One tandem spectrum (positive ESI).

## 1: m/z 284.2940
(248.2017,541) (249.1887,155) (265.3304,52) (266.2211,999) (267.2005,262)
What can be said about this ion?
Ion formula probably C18H38NO+. A better scan would help confirm this. Much of the strong signal is not assigned to this ion. Elutes at 31.5 min.

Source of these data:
Sample origin: Mus musculus
Acquired on: LTQ Orbitrap Velos
Study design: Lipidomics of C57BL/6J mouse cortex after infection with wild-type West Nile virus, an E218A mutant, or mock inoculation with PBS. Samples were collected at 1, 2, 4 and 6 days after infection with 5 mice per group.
Strain: C57BL/6J
Treatment: West Nile virus E218A mutant
Material: brain cortex
Extract: MPLEx chloroform/methanol, lipid phase
Time: 6 days
Method: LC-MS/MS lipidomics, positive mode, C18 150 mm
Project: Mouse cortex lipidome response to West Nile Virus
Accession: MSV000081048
